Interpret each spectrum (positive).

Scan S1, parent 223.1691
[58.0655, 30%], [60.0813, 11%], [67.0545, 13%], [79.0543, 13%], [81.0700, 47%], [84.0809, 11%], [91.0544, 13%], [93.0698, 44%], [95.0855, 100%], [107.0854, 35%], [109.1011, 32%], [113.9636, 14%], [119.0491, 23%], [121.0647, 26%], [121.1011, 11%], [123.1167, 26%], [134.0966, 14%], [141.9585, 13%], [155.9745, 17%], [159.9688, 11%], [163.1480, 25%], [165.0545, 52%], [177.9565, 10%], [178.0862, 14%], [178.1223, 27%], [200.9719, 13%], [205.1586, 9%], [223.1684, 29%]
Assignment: Losses from the precursor: C2H4O2 to 163.1480. Low-mass fragments fit 163.1480 C12H19+, 123.1167 C9H15+, 109.1011 C8H13+, 107.0854 C8H11+, 95.0855 C7H11+, 93.0698 C7H9+, 91.0544 C7H7+, 81.0700 C6H9+, 79.0543 C6H7+, 67.0545 C5H7+, 60.0813 C3H10N+, 58.0655 C3H8N+. Elutes at 152 s.

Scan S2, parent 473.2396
[60.0561, 12%], [70.0654, 21%] = C4H8N+, [72.0810, 77%] = C4H10N+, [84.0445, 5%] = C4H6NO+, [84.0808, 21%] = C5H10N+, [86.0965, 41%] = C5H12N+, [97.0760, 11%] = C5H9N2+, [107.0490, 7%] = C7H7O+, [114.1025, 92%] = C5H12N3+, [115.0864, 5%] = C5H11N2O+, [115.1060, 6%], [116.0705, 13%] = C5H10NO2+, [120.0809, 6%] = C8H10N+, [129.1023, 5%] = C6H13N2O+, [130.0860, 6%], [131.1291, 39%] = C5H15N4+, [185.1648, 5%] = C10H21N2O+, [243.1332, 6%] = C11H19N2O4+, [255.1013, 23%] = C16H15O3+, [256.1042, 6%], [297.1112, 38%] = C18H17O4+, [298.1143, 9%], [315.1206, 11%], [325.1066, 5%] = C19H17O5+, [333.1445, 6%] = C17H21N2O5+, [414.1916, 6%] = C23H28NO6+ (CH5N3 lost), [456.2131, 6%] = C24H30N3O6+ (NH3 lost), [473.2394, 100%] = C24H33N4O6+ precursor
Assignment: C24H33N4O6+; most likely C24H32N4O6 as [M+H]+. No structure assigned. This scan alone may not settle the call. Elutes at 153 s.

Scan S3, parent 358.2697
[55.0546, 2%], [69.0702, 3%], [70.0654, 6%] = C4H8N+, [72.0811, 3%], [81.0699, 2%], [84.0809, 9%] = C5H10N+, [85.0649, 2%], [86.0964, 100%] = C5H12N+, [87.0997, 5%], [93.0700, 2%], [95.0857, 2%], [109.0648, 2%], [109.1011, 2%], [111.0803, 1%], [116.0704, 5%] = C5H10NO2+, [120.0807, 1%], [121.1011, 2%], [130.0864, 2%], [132.1021, 2%], [137.0596, 4%] = C8H9O2+, [180.1019, 2%], [199.1803, 44%] = C11H23N2O+, [200.1838, 5%], [227.1753, 15%] = C12H23N2O2+, [228.1789, 2%], [245.1855, 4%] = C12H25N2O3+, [304.2630, 1%], [327.0958, 2%]
Assignment: C18H36N3O4+; most likely C18H35N3O4 as [M+H]+. No structure assigned. Elutes at 153 s.
Ranked candidates for C18H35N3O4 [M+H]+: Leu-leu-leu, CC(C)CC(N)C(=O)NC(CC(C)C)C(=O)NC(CC(C)C)C(=O)O: 0.15; Ile-Ile-Ile, CCC(C)C(N)C(=O)NC(C(=O)NC(C(=O)O)C(C)CC)C(C)CC: 0.04; not listed: 0.81

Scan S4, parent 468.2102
[70.0654, 24%] = C4H8N+, [72.0810, 15%] = C4H10N+, [84.0809, 32%] = C5H10N+, [86.0965, 28%] = C5H12N+, [110.0713, 9%] = C5H8N3+, [116.0705, 18%] = C5H10NO2+, [120.0808, 9%] = C8H10N+, [122.0600, 7%] = C7H8NO+, [124.0392, 6%] = C6H6NO2+, [130.0862, 7%], [136.0752, 6%] = C8H10NO+, [140.0704, 32%] = C7H10NO2+, [148.0755, 37%] = C9H10NO+, [152.0704, 8%] = C8H10NO2+, [177.0548, 6%] = C10H9O3+, [194.1170, 7%] = C11H16NO2+, [204.1017, 7%] = C12H14NO2+, [239.1181, 12%] = C15H15N2O+, [261.1239, 6%], [267.1123, 14%] = C16H15N2O2+, [287.1384, 49%] = C16H19N2O3+, [288.1409, 7%], [299.1382, 30%], [300.1409, 8%], [309.1224, 7%], [327.1335, 100%], [328.1367, 25%], [468.2110, 8%] = C23H31N3NaO6+ precursor
Assignment: Best ion formula, uncertain: C23H31N3NaO6+. This ion alone may not settle the call. Elutes at 153 s.

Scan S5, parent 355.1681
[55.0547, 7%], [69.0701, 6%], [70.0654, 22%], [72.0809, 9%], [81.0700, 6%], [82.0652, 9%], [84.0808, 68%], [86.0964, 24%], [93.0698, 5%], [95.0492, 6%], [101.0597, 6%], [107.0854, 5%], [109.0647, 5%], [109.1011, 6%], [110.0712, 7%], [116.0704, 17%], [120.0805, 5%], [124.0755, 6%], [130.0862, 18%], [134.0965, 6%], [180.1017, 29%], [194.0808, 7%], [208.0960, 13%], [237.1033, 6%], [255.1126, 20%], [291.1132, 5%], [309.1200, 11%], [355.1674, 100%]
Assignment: Low-mass fragments fit 134.0965 C9H12N+, 120.0805 C8H10N+, 116.0704 C5H10NO2+, 109.1011 C8H13+, 107.0854 C8H11+, 93.0698 C7H9+, 86.0964 C5H12N+, 84.0808 C5H10N+, 82.0652 C5H8N+, 81.0700 C6H9+, 72.0809 C4H10N+, 70.0654 C4H8N+, 69.0701 C5H9+, 55.0547 C4H7+. Tentative formulas, best first: C17H27N2O4S+ 0.22. Elutes at 153 s.

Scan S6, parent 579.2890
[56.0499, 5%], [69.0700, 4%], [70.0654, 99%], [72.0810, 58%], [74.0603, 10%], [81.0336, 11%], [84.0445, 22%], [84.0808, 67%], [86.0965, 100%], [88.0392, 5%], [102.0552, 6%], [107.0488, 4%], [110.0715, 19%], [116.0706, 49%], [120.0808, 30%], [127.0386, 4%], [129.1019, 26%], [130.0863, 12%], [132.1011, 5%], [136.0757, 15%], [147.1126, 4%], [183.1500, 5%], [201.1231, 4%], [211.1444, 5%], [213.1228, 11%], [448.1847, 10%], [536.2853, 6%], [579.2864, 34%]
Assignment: Low-mass fragments fit 120.0808 C8H10N+, 116.0706 C5H10NO2+, 102.0552 C4H8NO2+, 88.0392 C3H6NO2+, 86.0965 C5H12N+, 84.0808 C5H10N+, 84.0445 C4H6NO+, 81.0336 C5H5O+, 74.0603 C3H8NO+, 72.0810 C4H10N+, 70.0654 C4H8N+, 56.0499 C3H6N+. Elutes at 154 s.

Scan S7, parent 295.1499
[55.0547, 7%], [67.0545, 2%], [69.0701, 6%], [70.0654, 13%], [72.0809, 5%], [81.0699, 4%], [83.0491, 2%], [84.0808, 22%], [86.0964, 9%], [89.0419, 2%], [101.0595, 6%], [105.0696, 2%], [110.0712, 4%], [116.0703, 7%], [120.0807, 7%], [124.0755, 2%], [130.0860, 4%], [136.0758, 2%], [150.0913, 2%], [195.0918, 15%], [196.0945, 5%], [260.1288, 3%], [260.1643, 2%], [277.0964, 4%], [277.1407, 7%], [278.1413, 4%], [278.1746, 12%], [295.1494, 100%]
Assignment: Losses from the precursor: H2O to 277.1407. Low-mass fragments fit 116.0703 C5H10NO2+, 105.0696 C8H9+, 86.0964 C5H12N+, 84.0808 C5H10N+, 81.0699 C6H9+, 72.0809 C4H10N+, 70.0654 C4H8N+, 69.0701 C5H9+, 67.0545 C5H7+, 55.0547 C4H7+. Elutes at 154 s.

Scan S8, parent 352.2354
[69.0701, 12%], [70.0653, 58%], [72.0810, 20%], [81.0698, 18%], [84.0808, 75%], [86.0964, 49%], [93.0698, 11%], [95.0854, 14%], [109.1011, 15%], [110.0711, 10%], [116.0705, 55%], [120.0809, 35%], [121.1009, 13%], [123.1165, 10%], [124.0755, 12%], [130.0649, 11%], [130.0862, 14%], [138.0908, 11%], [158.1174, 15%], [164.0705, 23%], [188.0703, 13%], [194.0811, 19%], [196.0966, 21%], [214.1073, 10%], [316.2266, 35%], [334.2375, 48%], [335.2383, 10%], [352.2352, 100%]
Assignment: Low-mass fragments fit 130.0649 C9H8N+, 123.1165 C9H15+, 120.0809 C8H10N+, 116.0705 C5H10NO2+, 109.1011 C8H13+, 95.0854 C7H11+, 93.0698 C7H9+, 86.0964 C5H12N+, 84.0808 C5H10N+, 81.0698 C6H9+, 72.0810 C4H10N+, 70.0653 C4H8N+, 69.0701 C5H9+. Elutes at 154 s.

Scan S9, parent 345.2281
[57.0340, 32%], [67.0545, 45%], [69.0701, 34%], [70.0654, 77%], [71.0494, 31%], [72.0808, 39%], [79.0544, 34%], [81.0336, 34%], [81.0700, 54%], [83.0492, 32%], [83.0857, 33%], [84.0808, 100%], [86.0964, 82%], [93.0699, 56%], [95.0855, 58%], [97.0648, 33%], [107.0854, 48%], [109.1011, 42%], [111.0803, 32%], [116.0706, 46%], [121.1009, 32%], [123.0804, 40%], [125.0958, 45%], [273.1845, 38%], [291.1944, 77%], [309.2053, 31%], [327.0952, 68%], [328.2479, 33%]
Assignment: Low-mass fragments fit 116.0706 C5H10NO2+, 109.1011 C8H13+, 107.0854 C8H11+, 95.0855 C7H11+, 93.0699 C7H9+, 86.0964 C5H12N+, 84.0808 C5H10N+, 83.0857 C6H11+, 81.0700 C6H9+, 81.0336 C5H5O+, 79.0544 C6H7+, 72.0808 C4H10N+, 71.0494 C4H7O+, 70.0654 C4H8N+, 69.0701 C5H9+, 67.0545 C5H7+, 57.0340 C3H5O+. Tentative formulas, best first: C19H29N4O2+ 0.15. Elutes at 154 s.

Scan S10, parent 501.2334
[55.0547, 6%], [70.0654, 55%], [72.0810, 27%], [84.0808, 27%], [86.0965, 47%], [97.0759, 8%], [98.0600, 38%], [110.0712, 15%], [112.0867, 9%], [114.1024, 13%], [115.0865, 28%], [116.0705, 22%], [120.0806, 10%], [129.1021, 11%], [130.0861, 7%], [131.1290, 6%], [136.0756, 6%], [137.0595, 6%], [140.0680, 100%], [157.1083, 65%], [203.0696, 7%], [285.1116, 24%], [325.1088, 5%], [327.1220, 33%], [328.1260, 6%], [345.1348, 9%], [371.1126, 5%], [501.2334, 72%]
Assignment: Low-mass fragments fit 131.1290 C5H15N4+, 120.0806 C8H10N+, 116.0705 C5H10NO2+, 115.0865 C5H11N2O+, 97.0759 C5H9N2+, 86.0965 C5H12N+, 84.0808 C5H10N+, 72.0810 C4H10N+, 70.0654 C4H8N+, 55.0547 C4H7+. Elutes at 154 s.

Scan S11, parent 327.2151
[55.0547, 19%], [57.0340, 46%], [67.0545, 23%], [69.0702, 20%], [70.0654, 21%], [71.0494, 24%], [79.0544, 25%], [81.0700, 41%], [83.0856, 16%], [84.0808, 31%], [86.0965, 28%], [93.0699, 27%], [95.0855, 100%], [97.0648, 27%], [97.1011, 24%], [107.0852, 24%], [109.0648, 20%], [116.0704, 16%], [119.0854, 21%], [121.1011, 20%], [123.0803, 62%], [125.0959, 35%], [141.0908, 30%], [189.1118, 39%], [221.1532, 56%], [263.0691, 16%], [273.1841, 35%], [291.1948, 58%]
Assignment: Losses from the precursor: 2 H2O to 291.1948, 3 H2O to 273.1841. Low-mass fragments fit 119.0854 C9H11+, 116.0704 C5H10NO2+, 107.0852 C8H11+, 97.1011 C7H13+, 95.0855 C7H11+, 93.0699 C7H9+, 86.0965 C5H12N+, 84.0808 C5H10N+, 83.0856 C6H11+, 81.0700 C6H9+, 79.0544 C6H7+, 71.0494 C4H7O+, 70.0654 C4H8N+, 69.0702 C5H9+, 67.0545 C5H7+, 57.0340 C3H5O+, 55.0547 C4H7+. Elutes at 155 s.

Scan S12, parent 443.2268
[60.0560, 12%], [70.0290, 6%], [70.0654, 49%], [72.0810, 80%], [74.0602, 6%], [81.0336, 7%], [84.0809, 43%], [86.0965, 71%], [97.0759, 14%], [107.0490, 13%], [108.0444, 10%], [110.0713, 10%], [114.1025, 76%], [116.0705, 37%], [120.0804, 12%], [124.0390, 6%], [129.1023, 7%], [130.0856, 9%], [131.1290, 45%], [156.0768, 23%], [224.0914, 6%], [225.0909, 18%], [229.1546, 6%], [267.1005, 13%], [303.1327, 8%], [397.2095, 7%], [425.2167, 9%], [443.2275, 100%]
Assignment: Losses from the precursor: H2O to 425.2167. Low-mass fragments fit 131.1290 C5H15N4+, 120.0804 C8H10N+, 116.0705 C5H10NO2+, 97.0759 C5H9N2+, 86.0965 C5H12N+, 84.0809 C5H10N+, 74.0602 C3H8NO+, 72.0810 C4H10N+, 70.0654 C4H8N+, 70.0290 C3H4NO+. Tentative formulas, best first: C23H31N4O5+ 0.17. Elutes at 155 s.

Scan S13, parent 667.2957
[70.0653, 82%] = C4H8N+, [72.0810, 46%] = C4H10N+, [74.0602, 12%] = C3H8NO+, [81.0336, 10%] = C5H5O+, [84.0444, 15%] = C4H6NO+, [84.0808, 47%] = C5H10N+, [86.0964, 100%] = C5H12N+, [104.0526, 6%], [110.0710, 19%] = C5H8N3+, [116.0705, 42%] = C5H10NO2+, [120.0806, 12%] = C8H10N+, [124.0752, 10%] = C7H10NO+, [129.1021, 16%] = C6H13N2O+, [130.0860, 10%], [136.0755, 11%] = C8H10NO+, [140.0705, 25%] = C7H10NO2+, [142.0861, 34%] = C7H12NO2+, [148.0754, 12%] = C9H10NO+, [164.0701, 19%] = C9H10NO2+, [182.0808, 22%] = C9H12NO3+, [204.0652, 14%] = C11H10NO3+, [206.0816, 10%] = C11H12NO3+, [213.1233, 10%] = C10H17N2O3+, [287.1379, 10%] = C16H19N2O3+, [305.1471, 38%], [327.1328, 17%] = C18H19N2O4+, [385.2181, 11%], [482.2283, 29%] = C26H32N3O6+
Assignment: C34H43N4O10+; most likely C34H42N4O10 as [M+H]+. No structure assigned. This scan alone may not settle the call. Elutes at 155 s.

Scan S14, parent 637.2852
[70.0653, 35%] = C4H8N+, [72.0810, 17%] = C4H10N+, [84.0809, 22%] = C5H10N+, [86.0964, 37%] = C5H12N+, [103.0388, 9%] = C4H7O3+, [110.0710, 11%] = C5H8N3+, [116.0707, 17%] = C5H10NO2+, [129.1024, 14%] = C6H13N2O+, [136.0757, 13%] = C8H10NO+, [140.0705, 36%] = C7H10NO2+, [148.0753, 22%] = C9H10NO+, [164.0705, 57%] = C9H10NO2+, [166.0861, 79%] = C9H12NO2+, [174.0547, 10%] = C10H8NO2+, [287.1379, 17%] = C16H19N2O3+, [307.1646, 19%] = C16H23N2O4+, [311.1380, 100%] = C18H19N2O3+, [312.1436, 31%], [313.1173, 9%] = C17H17N2O4+, [313.1533, 33%] = C18H21N2O3+, [337.1176, 28%] = C19H17N2O4+, [338.1219, 11%], [339.1328, 19%] = C19H19N2O4+, [385.1395, 19%] = C20H21N2O6+, [452.2176, 93%] = C25H30N3O5+, [453.2211, 26%], [478.1971, 15%] = C26H28N3O6+, [619.2750, 9%] = C33H39N4O8+ (H2O lost)
Assignment: Best ion formula, uncertain: C33H41N4O9+. Elutes at 156 s.

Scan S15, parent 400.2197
[70.0654, 19%] = C4H8N+, [72.0810, 20%] = C4H10N+, [84.0808, 25%] = C5H10N+, [86.0965, 27%] = C5H12N+, [89.1073, 5%] = C4H13N2+, [108.0807, 8%] = C7H10N+, [110.0711, 5%] = C5H8N3+, [116.0704, 15%] = C5H10NO2+, [120.0807, 17%] = C8H10N+, [129.1019, 4%], [130.0649, 4%] = C9H8N+, [130.0862, 6%], [136.0758, 11%] = C8H10NO+, [156.0765, 4%] = C6H10N3O2+, [166.0862, 5%] = C9H12NO2+, [188.0699, 4%] = C11H10NO2+, [207.1128, 8%] = C11H15N2O2+, [212.1069, 39%] = C14H14NO+, [213.1093, 6%], [227.1538, 4%] = C15H19N2+, [237.1391, 4%], [255.1488, 100%] = C16H19N2O+, [256.1521, 16%], [283.1433, 20%] = C17H19N2O2+, [301.1530, 4%], [357.1795, 5%] = C18H26N2NaO4+ (C2H5N lost), [382.2122, 8%], [400.2231, 14%] = C20H31N3NaO4+ precursor
Assignment: Tentatively Val-Ile-Phe, CCC(C)C(NC(=O)C(N)C(C)C)C(=O)NC(Cc1ccccc1)C(=O)O or a related isomer (C20H31N3O4, [M+Na]+). This ion alone may not settle the call. Elutes at 156 s.

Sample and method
Source: Mus musculus
Mass spectrometer: Q Exactive
Study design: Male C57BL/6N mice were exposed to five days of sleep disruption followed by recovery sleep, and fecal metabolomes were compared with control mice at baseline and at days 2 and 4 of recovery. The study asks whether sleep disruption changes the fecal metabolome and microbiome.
Material: feces
Strain: C57BL/6N
Method: C18 UHPLC, Q Exactive, positive mode
Study: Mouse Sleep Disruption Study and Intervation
Keywords: Sleep Disruption
MassIVE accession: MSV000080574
